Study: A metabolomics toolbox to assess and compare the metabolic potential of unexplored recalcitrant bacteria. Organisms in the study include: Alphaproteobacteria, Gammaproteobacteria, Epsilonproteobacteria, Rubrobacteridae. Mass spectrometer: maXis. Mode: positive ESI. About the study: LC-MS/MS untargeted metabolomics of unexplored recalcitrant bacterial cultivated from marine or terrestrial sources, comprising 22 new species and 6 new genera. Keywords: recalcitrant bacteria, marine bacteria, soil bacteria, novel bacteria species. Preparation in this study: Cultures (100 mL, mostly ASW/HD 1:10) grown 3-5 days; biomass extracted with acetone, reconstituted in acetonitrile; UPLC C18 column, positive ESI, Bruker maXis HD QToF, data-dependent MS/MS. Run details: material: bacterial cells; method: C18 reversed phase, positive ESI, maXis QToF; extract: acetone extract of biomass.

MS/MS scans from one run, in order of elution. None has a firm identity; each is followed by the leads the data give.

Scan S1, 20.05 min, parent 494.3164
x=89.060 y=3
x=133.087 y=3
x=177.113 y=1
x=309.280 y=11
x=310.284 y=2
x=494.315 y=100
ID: Fragments with one fitting formula: 133.087 C6H13O3+, 89.060 C4H9O2+.

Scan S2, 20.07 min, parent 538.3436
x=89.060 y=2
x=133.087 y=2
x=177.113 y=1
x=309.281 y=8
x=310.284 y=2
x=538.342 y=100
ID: Fragments with one fitting formula: 133.087 C6H13O3+, 89.060 C4H9O2+.

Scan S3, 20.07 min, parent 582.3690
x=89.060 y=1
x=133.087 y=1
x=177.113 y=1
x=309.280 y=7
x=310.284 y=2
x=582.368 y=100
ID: Fragments with one fitting formula: 133.087 C6H13O3+, 89.060 C4H9O2+.

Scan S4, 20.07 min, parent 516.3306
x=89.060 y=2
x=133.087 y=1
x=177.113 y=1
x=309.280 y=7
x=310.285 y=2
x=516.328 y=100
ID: Fragments with one fitting formula: 133.087 C6H13O3+, 89.060 C4H9O2+.

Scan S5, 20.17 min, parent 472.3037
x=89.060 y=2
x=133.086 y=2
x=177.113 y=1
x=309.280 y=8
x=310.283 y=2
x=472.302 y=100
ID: Tentative formulas, best first: C21H47NO8P+, score 0.17; C23H42N3O7+, score 0.12. Fragments with one fitting formula: 89.060 C4H9O2+.

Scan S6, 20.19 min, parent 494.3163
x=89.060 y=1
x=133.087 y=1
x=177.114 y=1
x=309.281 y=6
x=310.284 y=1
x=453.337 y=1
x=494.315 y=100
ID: Fragments with one fitting formula: 133.087 C6H13O3+, 89.060 C4H9O2+.

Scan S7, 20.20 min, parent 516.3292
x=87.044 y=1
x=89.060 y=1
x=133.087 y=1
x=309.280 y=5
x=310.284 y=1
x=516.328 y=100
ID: Fragments with one fitting formula: 133.087 C6H13O3+, 89.060 C4H9O2+, 87.044 C4H7O2+.

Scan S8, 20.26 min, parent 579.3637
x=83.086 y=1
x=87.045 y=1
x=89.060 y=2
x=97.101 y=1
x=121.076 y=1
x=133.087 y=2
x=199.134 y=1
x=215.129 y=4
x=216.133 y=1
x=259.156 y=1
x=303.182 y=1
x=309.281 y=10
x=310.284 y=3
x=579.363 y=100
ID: Fragments with one fitting formula: 133.087 C6H13O3+, 89.060 C4H9O2+, 83.086 C6H11+.

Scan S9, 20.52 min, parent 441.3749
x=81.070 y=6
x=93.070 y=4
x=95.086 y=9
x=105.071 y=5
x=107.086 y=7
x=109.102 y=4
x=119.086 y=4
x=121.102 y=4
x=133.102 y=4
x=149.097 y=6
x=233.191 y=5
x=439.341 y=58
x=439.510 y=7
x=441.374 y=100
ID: Fragment formulas: 107.086 C8H11+, 95.086 C7H11+. Best ion formula, uncertain: C30H49O2+.

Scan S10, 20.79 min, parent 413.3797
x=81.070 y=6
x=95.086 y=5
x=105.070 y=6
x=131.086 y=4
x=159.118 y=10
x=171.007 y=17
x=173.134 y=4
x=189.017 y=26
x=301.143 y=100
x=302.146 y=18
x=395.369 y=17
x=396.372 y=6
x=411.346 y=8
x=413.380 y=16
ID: Neutral losses: H2O to 395.369. Fragments with one fitting formula: 159.118 C12H15+, 105.070 C8H9+, 81.070 C6H9+.

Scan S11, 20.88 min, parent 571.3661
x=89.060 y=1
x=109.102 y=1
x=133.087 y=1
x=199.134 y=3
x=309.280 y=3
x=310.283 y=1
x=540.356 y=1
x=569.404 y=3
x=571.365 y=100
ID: Fragments with one fitting formula: 133.087 C6H13O3+, 109.102 C8H13+, 89.060 C4H9O2+.

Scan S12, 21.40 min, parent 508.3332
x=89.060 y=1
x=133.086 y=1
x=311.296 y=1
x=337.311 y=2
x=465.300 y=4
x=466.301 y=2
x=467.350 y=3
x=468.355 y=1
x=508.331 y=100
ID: Fragments with one fitting formula: 133.086 C6H13O3+, 89.060 C4H9O2+.

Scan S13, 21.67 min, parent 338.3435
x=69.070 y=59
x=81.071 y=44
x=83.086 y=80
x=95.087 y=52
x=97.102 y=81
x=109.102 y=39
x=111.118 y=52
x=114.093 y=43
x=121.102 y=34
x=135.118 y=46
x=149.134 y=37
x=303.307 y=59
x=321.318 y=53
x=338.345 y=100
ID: A weak lead: FA 22:1 amide, C22H43NO, [M+H]+. Confidence 0.57.

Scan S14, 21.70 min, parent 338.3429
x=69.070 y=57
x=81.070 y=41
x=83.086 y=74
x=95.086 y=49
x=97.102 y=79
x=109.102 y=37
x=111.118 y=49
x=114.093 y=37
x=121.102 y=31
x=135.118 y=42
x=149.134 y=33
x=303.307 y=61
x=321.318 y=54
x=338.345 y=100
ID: Fragment formulas: 135.118 C10H15+, 111.118 C8H15+, 97.102 C7H13+, 95.086 C7H11+, 83.086 C6H11+, 69.070 C5H9+. A weak lead: FA 22:1 amide, C22H43NO, [M+H]+. Confidence 0.57.

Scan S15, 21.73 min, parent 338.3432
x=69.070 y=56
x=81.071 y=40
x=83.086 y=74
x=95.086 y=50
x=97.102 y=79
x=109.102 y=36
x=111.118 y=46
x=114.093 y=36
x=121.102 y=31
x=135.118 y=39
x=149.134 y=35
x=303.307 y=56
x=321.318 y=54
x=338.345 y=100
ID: Fragments: 111.118 C8H15+, 97.102 C7H13+, 95.086 C7H11+, 83.086 C6H11+, 81.071 C6H9+, 69.070 C5H9+. A weak lead: FA 22:1 amide, C22H43NO, [M+H]+. Confidence 0.57.

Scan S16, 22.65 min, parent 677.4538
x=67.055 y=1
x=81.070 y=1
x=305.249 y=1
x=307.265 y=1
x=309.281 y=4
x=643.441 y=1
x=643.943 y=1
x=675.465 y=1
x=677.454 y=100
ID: Fragments with one fitting formula: 81.070 C6H9+, 67.055 C5H7+.

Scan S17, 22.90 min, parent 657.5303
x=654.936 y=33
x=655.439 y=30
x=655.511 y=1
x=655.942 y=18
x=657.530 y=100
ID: Likely inorganic or metal-containing ion. Confidence 0.80.

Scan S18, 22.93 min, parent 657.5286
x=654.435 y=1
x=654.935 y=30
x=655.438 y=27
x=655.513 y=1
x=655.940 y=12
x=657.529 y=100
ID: Likely inorganic or metal-containing ion. Confidence 0.80.

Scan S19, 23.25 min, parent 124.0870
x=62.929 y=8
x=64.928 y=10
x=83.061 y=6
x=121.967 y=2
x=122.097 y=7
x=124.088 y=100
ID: Fragments with one fitting formula: 83.061 C4H7N2+.

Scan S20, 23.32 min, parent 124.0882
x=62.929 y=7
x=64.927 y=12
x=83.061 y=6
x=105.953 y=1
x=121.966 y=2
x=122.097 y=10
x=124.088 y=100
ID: Fragments with one fitting formula: 83.061 C4H7N2+.

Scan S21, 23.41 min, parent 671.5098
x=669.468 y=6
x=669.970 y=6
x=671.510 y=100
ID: Likely inorganic or metal-containing ion. This scan alone may not settle the call. Confidence 0.78.

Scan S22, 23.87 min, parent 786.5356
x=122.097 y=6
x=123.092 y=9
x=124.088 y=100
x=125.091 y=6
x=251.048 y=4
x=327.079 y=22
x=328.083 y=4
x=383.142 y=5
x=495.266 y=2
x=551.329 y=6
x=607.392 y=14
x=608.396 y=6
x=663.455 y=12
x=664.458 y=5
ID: Fragments with one fitting formula: 123.092 C7H11N2+, 122.097 C8H12N+.

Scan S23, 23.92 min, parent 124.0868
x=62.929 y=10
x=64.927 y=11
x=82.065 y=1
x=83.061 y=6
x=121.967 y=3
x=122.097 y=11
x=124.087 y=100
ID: Best ion formula, uncertain: C6H10N3+. The call may need more than this one scan.

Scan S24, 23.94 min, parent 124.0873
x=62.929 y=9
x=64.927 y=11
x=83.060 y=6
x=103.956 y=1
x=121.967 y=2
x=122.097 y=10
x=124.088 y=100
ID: Best ion formula, uncertain: C6H10N3+.

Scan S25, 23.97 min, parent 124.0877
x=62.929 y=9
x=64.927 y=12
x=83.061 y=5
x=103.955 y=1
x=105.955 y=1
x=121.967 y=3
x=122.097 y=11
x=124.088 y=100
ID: Best ion formula, uncertain: C6H10N3+.

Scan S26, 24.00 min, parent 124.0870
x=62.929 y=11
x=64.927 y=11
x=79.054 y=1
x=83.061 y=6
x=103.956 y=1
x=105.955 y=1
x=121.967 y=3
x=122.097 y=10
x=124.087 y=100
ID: Best ion formula, uncertain: C6H10N3+. The call may need more than this one scan.

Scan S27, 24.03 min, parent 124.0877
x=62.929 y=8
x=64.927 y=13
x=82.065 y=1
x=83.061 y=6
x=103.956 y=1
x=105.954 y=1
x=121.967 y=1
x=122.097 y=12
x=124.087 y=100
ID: Peaks explained: 83.061 C4H7N2+, 82.065 C5H8N+. Best ion formula, uncertain: C6H10N3+.

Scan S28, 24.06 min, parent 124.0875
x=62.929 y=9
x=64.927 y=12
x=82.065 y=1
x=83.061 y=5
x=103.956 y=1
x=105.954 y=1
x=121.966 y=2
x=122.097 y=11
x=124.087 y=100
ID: Peaks explained: 83.061 C4H7N2+, 82.065 C5H8N+. Best ion formula, uncertain: C6H10N3+.

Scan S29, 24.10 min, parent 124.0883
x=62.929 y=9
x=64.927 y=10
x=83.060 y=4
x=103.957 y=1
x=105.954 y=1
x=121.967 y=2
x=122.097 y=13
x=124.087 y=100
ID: Fragments with one fitting formula: 83.060 C4H7N2+.
